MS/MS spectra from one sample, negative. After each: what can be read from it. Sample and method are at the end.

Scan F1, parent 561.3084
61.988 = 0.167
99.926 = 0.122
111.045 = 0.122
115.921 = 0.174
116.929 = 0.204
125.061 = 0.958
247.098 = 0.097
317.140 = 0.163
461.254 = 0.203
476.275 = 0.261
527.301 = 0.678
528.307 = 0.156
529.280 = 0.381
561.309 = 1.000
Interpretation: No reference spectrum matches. No formula scored well. Low-mass fragments fit 125.061 C7H9O2-, 111.045 C6H7O2-. Collision energy 27.5.

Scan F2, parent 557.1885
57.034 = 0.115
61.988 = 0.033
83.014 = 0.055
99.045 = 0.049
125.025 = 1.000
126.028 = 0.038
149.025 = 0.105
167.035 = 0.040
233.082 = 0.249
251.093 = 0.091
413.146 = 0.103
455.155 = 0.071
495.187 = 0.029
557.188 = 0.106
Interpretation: Ion formula probably C25H33O14-. Estimated probability 0.83. Collision energy 27.5.

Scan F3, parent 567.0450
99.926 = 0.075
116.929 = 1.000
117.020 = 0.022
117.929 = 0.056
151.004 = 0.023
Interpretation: Likely inorganic or metal-containing ion. Estimated probability 0.80. Collision energy 27.5.

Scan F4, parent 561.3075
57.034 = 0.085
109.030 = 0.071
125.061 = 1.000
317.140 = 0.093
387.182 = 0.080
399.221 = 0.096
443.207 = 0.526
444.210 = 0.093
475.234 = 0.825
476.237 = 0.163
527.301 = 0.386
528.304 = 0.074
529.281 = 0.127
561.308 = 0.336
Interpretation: Ion formula probably C31H45O9-. Estimated probability 0.59. Collision energy 27.5.

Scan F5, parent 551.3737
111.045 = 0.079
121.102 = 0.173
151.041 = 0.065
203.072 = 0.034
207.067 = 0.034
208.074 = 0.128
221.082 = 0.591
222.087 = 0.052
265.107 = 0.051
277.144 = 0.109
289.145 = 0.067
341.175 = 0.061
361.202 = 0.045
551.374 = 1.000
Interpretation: Peaks explained: 277.144 C16H21O4-, 221.082 C12H13O4-, 121.102 C9H13-, 111.045 C6H7O2-. Ion formula probably C35H51O5-. Estimated probability 0.59. Collision energy 27.5.

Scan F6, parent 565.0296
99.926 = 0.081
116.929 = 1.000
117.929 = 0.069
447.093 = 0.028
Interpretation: Likely inorganic or metal-containing ion. Estimated probability 0.80. Collision energy 27.5.

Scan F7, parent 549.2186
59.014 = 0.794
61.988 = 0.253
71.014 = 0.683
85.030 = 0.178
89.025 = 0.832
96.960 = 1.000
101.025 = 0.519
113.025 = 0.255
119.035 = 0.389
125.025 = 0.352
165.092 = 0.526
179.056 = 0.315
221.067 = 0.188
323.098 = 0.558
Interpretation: The ion is C24H37O14-. Estimated probability 0.99. Collision energy 27.5.

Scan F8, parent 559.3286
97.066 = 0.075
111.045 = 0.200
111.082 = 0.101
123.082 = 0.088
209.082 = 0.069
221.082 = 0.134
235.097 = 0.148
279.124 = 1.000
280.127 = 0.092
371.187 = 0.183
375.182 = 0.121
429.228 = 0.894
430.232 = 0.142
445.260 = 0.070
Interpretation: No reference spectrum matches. Ranked ion formulas (unconfirmed): C32H47O8- (score 0.48, explains 95%). Low-mass fragments fit 123.082 C8H11O-, 111.082 C7H11O-, 111.045 C6H7O2-. Collision energy 27.5.

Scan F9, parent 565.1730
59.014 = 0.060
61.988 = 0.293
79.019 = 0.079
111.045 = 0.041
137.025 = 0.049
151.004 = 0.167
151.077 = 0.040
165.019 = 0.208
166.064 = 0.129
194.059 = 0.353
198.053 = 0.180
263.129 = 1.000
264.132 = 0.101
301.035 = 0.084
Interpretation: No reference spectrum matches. No formula scored well. Low-mass fragments fit 79.019 C5H3O-, 59.014 C2H3O2-. Collision energy 27.5.

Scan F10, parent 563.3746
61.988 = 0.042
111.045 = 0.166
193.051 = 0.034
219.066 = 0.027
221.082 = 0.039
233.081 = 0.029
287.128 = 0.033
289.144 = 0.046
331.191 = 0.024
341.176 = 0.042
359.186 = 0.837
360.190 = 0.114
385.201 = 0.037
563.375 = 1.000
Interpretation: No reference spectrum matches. Ranked ion formulas (unconfirmed): C36H51O5- (score 0.67, explains 83%). The first would be C36H52O5 as [M-H]-. Low-mass fragments fit 111.045 C6H7O2-. Collision energy 27.5.

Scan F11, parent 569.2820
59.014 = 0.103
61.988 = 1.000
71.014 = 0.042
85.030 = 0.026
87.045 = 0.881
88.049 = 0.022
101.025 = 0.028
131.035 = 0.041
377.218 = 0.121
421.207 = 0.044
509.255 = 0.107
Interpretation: Ion formula probably C25H45O14-. Some main peaks are unassigned, so the spectrum may be mixed. Collision energy 27.5.

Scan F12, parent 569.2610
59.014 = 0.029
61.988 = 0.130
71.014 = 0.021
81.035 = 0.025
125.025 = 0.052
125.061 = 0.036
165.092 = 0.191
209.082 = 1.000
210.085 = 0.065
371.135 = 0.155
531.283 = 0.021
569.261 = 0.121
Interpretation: Ion formula probably C28H41O12-. Estimated probability 0.79. Collision energy 27.5.

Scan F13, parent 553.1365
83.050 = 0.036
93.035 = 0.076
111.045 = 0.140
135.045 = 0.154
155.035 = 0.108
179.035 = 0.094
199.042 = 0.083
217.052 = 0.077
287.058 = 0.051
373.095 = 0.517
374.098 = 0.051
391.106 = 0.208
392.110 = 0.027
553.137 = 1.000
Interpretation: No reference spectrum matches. No formula scored well. Low-mass fragments fit 155.035 C7H7O4-, 111.045 C6H7O2-, 93.035 C6H5O-. Collision energy 27.5.

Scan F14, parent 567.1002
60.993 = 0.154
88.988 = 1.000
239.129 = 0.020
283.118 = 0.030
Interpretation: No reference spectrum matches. Ranked ion formulas (unconfirmed): C24H23O16- (score 0.72, explains 96%). The first would be C24H24O16 as [M-H]-. Collision energy 27.5.

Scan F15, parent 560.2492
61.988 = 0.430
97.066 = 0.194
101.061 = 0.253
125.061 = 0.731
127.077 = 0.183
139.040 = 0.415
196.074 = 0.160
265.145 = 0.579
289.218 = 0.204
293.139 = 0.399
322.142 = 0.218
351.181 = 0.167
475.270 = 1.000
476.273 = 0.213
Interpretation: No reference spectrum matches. No formula scored well. Low-mass fragments fit 139.040 C7H7O3-, 125.061 C7H9O2-, 101.061 C5H9O2-. Collision energy 27.5.

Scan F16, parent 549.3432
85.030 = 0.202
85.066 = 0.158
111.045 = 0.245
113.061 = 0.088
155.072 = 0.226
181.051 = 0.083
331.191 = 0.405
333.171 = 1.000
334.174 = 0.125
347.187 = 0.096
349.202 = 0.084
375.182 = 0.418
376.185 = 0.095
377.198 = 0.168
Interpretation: Main product ions: 375.182 C21H27O6-, 333.171 C19H25O5-, 331.191 C20H27O4-. Ion formula probably C31H49O8-. Estimated probability 0.88. Collision energy 27.5.

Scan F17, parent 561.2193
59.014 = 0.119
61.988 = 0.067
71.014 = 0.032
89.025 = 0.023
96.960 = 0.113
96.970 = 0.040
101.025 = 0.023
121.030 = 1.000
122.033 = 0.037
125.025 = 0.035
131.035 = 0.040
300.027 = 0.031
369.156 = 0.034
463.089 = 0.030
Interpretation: Ion formula probably C25H37O14-. Estimated probability 0.65. Collision energy 27.5.

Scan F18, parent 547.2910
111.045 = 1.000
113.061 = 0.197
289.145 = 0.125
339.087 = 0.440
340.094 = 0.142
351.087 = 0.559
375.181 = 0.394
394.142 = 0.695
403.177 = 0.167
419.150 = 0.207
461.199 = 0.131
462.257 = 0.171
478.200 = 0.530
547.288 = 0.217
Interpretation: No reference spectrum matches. No formula scored well. Low-mass fragments fit 113.061 C6H9O2-, 111.045 C6H7O2-. Collision energy 27.5.

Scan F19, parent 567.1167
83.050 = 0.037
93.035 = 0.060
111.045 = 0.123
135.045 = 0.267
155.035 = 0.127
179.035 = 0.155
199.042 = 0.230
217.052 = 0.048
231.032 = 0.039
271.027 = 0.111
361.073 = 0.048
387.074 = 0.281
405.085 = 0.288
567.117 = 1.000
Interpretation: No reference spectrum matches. No formula scored well. Low-mass fragments fit 155.035 C7H7O4-, 111.045 C6H7O2-, 93.035 C6H5O-. Commonly read as 93.035 (phenolate), though other structures fit. Collision energy 27.5.

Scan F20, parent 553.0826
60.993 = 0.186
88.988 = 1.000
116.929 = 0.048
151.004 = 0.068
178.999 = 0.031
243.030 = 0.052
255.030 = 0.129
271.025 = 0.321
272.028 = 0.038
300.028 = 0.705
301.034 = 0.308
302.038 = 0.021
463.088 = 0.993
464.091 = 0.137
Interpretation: Likely formula C23H22O16 ([M-H]-, ion C23H21O16-). Estimated probability 0.73. Collision energy 27.5.

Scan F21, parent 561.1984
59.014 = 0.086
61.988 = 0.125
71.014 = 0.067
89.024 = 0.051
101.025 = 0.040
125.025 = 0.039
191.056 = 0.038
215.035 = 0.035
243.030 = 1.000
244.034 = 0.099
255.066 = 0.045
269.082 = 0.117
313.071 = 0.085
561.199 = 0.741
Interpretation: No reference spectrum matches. Ranked ion formulas (unconfirmed): C29H29N4O8- (score 0.10, explains 100%). Low-mass fragments fit 89.024 C3H5O3-, 71.014 C3H3O2-, 59.014 C2H3O2-. Collision energy 27.5.

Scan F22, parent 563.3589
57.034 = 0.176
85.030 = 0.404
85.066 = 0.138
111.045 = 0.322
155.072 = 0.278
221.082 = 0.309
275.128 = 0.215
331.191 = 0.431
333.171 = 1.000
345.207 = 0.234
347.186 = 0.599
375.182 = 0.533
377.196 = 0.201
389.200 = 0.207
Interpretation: Ion formula probably C32H51O8-. Estimated probability 0.79. Collision energy 27.5.

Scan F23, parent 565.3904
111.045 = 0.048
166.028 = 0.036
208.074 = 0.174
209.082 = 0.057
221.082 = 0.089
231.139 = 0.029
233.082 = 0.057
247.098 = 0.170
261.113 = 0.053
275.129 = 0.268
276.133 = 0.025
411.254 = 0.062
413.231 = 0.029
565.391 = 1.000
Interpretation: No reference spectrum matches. Ranked ion formulas (unconfirmed): C36H53O5- (score 0.57, explains 90%). The first would be C36H54O5 as [M-H]-. If C36H53O5-: fragments: 411.254 C26H35O4-, 275.129 C16H19O4-, 247.098 C14H15O4-, 221.082 C12H13O4-. Collision energy 27.5.

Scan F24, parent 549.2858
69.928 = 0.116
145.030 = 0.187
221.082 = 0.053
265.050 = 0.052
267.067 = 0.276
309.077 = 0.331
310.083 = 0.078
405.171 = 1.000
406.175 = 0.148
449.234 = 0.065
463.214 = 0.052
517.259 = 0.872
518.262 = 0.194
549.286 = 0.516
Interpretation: Ion formula probably C33H41O7-. Estimated probability 0.66. Collision energy 27.5.

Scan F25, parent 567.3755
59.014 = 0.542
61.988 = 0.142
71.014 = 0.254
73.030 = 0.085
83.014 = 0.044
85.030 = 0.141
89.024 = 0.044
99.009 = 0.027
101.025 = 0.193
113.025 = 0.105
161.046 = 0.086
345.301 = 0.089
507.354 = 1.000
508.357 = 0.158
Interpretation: Ion formula probably C28H55O11-. Estimated probability 0.82. Collision energy 27.5.

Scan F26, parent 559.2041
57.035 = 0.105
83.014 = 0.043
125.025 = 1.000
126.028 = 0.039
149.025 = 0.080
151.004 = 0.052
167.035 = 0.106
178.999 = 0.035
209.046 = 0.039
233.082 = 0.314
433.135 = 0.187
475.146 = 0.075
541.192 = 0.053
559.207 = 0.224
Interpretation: Peaks explained: 433.135 C18H25O12-, 233.082 C13H13O4-, 167.035 C8H7O4-, 149.025 C8H5O3-, 125.025 C6H5O3-, 57.035 C3H5O-. Ion formula probably C25H35O14-. Estimated probability 0.59. Collision energy 27.5.

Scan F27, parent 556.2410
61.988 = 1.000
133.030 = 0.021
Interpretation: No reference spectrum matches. Ranked ion formulas (unconfirmed): C26H38NO12- (score 0.39, explains 94%). Collision energy 27.5.

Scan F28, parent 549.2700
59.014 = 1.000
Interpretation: Ion formula probably C29H41O10-. Estimated probability 0.83. Collision energy 27.5.

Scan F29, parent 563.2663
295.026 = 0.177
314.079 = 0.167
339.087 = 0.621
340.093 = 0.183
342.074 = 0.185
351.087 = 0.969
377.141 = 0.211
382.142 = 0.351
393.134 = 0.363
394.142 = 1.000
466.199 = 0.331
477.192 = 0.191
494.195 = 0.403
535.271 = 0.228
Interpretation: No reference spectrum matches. Ranked ion formulas (unconfirmed): C33H39O8- (score 0.20, explains 85%). Losses from the precursor: CO to 535.271. Collision energy 27.5.

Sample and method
Study organism: Hypericum longistylum
Mass spectrometer: Q Exactive
Study: Reference metabolome of Hypericum longistylum, several tissues, redundant spectra removed
